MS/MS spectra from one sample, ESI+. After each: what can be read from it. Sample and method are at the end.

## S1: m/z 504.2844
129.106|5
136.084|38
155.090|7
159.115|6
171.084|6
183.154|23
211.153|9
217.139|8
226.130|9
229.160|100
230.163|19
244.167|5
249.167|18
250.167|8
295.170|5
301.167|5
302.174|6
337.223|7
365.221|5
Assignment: Ion formula probably C25H38N5O6+. This scan alone may not settle the call. (p = 0.70). Retention time: 202 s.

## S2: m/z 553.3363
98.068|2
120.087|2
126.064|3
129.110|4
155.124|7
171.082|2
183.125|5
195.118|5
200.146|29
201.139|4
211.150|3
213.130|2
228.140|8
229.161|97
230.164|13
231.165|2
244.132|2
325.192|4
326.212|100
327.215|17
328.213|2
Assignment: Tentatively CCC(C)C(NC(=O)C(N)CC(N)=O)C(=O)N1CCCC1C(=O)N1CCCC1C(=O)NC(CC(C)C)C(=O)O or a related isomer (C26H44N6O7, [M+H]+). Class: Polypeptides. This scan alone may not settle the call. (p = 0.51). Retention time: 199 s.
Candidates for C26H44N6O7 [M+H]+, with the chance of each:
  29% CCC(C)C(NC(=O)C(N)CC(N)=O)C(=O)N1CCCC1C(=O)N1CCCC1C(=O)NC(CC(C)C)C(=O)O
  4% CCC(C)C(NC(=O)C1CCCN1C(=O)C1CCCN1C(=O)C(NC(=O)C(N)CC(N)=O)C(C)CC)C(=O)O (in silico)
  67% something else

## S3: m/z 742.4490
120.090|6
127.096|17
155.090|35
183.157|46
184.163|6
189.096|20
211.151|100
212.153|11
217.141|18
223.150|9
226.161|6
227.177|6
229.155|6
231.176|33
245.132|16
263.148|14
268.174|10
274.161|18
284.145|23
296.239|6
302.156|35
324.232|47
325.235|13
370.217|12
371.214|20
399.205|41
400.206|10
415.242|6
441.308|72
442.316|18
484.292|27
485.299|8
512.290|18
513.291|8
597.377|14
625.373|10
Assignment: Ion formula probably C38H60N7O8+. This scan alone may not settle the call. (p = 0.71). Retention time: 265 s.
Candidates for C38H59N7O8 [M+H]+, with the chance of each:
  26% CCC(C)C(NC(=O)C(NC(=O)C1CCCN1C(=O)C(Cc1ccccc1)NC(=O)C1CCCN1C(=O)CN)C(C)CC)C(=O)NC(C(=O)O)C(C)C
  8% CCC(C)C(NC(=O)C1CCCN1C(=O)C(Cc1ccccc1)NC(=O)C1CCCN1C(=O)CN)C(=O)NC(CC(C)C)C(=O)NC(C(=O)O)C(C)C
  66% something else

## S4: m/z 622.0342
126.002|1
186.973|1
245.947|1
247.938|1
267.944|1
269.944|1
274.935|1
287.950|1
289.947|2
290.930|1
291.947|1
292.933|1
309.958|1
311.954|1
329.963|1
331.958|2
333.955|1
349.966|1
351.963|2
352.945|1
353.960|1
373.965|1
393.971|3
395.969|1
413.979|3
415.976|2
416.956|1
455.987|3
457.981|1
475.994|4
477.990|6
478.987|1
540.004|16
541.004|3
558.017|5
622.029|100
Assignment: Likely inorganic or metal-containing ion. This scan alone may not settle the call. (p = 0.77). Retention time: 298 s.

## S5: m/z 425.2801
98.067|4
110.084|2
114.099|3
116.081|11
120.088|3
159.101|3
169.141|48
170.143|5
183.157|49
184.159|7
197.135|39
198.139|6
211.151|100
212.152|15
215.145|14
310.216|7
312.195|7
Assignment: Likely formula C21H36N4O5 ([M+H]+, ion C21H37N4O5+). This scan alone may not settle the call. (p = 0.71). Retention time: 185 s.
Candidates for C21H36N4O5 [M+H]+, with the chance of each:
  9% CC(C)CC(N)C(=O)N1CCCC1C(=O)NC(C(=O)N1CCCC1C(=O)O)C(C)C (in silico)
  3% CCC(C)C(N)C(=O)N1CCCC1C(=O)NC(C(=O)N1CCCC1C(=O)O)C(C)C (in silico)
  88% something else

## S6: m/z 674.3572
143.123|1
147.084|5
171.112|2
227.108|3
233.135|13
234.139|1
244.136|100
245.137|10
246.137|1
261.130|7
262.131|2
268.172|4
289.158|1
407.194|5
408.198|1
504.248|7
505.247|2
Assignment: Ion formula probably C32H48N7O9+. This scan alone may not settle the call. (p = 0.55). Retention time: 159 s.
Candidates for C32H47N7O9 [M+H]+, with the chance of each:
  28% CC(N)C(=O)NC(C(=O)N1CCCC1C(=O)NC(Cc1ccc(O)cc1)C(=O)N1CCCC1C(=O)NC(CCC(N)=O)C(=O)O)C(C)C
  72% something else

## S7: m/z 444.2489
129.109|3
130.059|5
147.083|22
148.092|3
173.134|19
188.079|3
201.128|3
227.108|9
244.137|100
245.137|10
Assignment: Ion formula probably C19H34N5O7+. This scan alone may not settle the call. (p = 0.65). Retention time: 116 s.
Candidates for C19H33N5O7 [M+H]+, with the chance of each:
  7% CCC(C)C(NC(=O)C(N)CO)C(=O)N1CCCC1C(=O)NC(CCC(N)=O)C(=O)O (in silico)
  3% CC(C)CC(NC(=O)C(N)CO)C(=O)N1CCCC1C(=O)NC(CCC(N)=O)C(=O)O (in silico)
  90% something else

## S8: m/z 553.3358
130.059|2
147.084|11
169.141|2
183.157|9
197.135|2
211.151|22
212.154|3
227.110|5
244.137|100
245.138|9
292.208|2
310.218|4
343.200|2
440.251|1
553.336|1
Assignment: Ion formula probably C26H45N6O7+. (p = 0.54). Retention time: 163 s.
Candidates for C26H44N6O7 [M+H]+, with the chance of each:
  22% CC(C)CC(N)C(=O)N1CCCC1C(=O)NC(C(=O)N1CCCC1C(=O)NC(CCC(N)=O)C(=O)O)C(C)C
  78% something else

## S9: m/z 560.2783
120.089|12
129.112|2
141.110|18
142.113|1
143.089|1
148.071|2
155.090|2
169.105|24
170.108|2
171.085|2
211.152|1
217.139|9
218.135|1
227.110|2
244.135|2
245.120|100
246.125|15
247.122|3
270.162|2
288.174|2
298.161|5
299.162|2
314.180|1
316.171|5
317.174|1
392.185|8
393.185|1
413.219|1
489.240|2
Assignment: Tentatively CC(N)C(=O)N1CCCC1C(=O)NC(Cc1ccccc1)C(=O)N1CCCC1C(=O)NC(CCC(=O)O)C(=O)O or a related isomer (C27H37N5O8, [M+H]+). This scan alone may not settle the call. (p = 0.55). Retention time: 172 s.
Candidates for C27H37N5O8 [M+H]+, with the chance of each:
  55% CC(N)C(=O)N1CCCC1C(=O)NC(Cc1ccccc1)C(=O)N1CCCC1C(=O)NC(CCC(=O)O)C(=O)O
  45% something else

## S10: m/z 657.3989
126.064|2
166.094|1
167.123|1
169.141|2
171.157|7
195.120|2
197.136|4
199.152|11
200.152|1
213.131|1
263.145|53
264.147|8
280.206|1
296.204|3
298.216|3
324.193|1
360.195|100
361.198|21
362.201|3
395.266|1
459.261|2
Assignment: Likely CC(C)C(N)C(=O)NC(C(=O)NC(C(=O)N1CCCC1C(=O)N1CCCC1C(=O)NC(Cc1ccccc1)C(=O)O)C(C)C)C(C)C or a close isomer (C34H52N6O7, [M+H]+). (p = 0.76). Retention time: 227 s.
Candidates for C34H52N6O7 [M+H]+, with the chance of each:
  76% CC(C)C(N)C(=O)NC(C(=O)NC(C(=O)N1CCCC1C(=O)N1CCCC1C(=O)NC(Cc1ccccc1)C(=O)O)C(C)C)C(C)C
  24% something else

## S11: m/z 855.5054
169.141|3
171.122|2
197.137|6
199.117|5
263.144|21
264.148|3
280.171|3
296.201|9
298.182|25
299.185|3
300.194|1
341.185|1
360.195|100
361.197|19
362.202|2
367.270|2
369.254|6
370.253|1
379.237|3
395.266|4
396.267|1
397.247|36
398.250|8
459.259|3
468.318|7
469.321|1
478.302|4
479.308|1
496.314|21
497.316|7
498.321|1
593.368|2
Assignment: Likely formula C43H66N8O10 ([M+H]+, ion C43H67N8O10+). (p = 0.72). Retention time: 240 s.
Candidates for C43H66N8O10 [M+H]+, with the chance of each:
  16% CC(C)C(NC(=O)C(NC(=O)C1CCCN1C(=O)C(N)C(C)O)C(C)C)C(=O)NC(C(=O)N1CCCC1C(=O)N1CCCC1C(=O)NC(Cc1ccccc1)C(=O)O)C(C)C
  84% something else

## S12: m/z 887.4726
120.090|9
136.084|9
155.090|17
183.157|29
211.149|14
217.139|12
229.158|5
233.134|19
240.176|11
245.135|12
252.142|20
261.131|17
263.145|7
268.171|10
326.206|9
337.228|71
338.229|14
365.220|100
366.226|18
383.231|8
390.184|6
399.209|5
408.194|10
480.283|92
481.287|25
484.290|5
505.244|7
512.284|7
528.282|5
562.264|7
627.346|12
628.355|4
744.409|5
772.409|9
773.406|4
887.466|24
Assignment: Likely formula C46H62N8O10 ([M+H]+, ion C46H63N8O10+). This scan alone may not settle the call. (p = 0.70). Retention time: 245 s.
Candidates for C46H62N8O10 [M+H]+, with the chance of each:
  26% CCC(C)C(NC(=O)C1CCCN1C(=O)CNC(=O)C1CCCN1C(=O)C(Cc1ccccc1)NC(=O)C1CCCN1C(=O)C(N)Cc1ccc(O)cc1)C(=O)N1CCCC1C(=O)O
  74% something else

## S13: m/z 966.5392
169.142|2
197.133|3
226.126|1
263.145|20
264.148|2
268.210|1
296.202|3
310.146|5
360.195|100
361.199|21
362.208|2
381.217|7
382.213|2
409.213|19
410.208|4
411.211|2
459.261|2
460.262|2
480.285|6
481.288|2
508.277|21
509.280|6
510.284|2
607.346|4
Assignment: Ion formula probably C48H72N9O12+. This scan alone may not settle the call. (p = 0.68). Retention time: 262 s.

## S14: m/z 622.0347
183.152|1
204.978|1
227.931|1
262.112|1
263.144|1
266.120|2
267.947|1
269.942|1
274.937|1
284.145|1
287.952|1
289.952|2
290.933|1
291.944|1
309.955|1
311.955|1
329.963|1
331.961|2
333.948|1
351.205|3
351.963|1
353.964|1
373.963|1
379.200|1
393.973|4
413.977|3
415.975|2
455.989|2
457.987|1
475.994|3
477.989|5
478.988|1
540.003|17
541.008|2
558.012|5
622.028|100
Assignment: Likely inorganic or metal-containing ion. This scan alone may not settle the call. (p = 0.74). Retention time: 254 s.

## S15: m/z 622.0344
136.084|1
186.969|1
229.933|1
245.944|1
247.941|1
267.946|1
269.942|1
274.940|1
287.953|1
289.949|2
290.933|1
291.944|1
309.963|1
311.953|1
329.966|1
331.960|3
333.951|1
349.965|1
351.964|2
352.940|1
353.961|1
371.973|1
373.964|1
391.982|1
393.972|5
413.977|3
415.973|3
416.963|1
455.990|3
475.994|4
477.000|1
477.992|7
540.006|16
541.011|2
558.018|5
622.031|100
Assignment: Likely inorganic or metal-containing ion. This scan alone may not settle the call. (p = 0.69). Retention time: 142 s.

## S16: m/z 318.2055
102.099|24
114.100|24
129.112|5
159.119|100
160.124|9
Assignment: Likely formula C14H27N3O5 ([M+H]+, ion C14H28N3O5+). Class: Carboxylic acids and derivatives. This scan alone may not settle the call. (p = 0.86). Retention time: 146 s.
Candidates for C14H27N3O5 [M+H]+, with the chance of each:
  11% Ser-Val-Leu, CC(C)CC(NC(=O)C(NC(=O)C(N)CO)C(C)C)C(=O)O
  6% Ser-Val-Ile, CCC(C)C(NC(=O)C(NC(=O)C(N)CO)C(C)C)C(=O)O
  83% something else

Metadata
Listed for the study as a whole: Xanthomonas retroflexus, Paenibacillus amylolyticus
Instrument: microTOF LC
Study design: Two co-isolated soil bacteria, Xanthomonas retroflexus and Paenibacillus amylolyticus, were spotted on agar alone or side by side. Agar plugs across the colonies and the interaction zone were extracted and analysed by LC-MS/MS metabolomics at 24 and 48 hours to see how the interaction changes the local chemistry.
Time: 24 h
Medium: 50% tryptic soy agar
Extract: pooled methanol, butanol and ethyl acetate
Dataset: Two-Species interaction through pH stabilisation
Keywords: Metabolomics, Bacteria
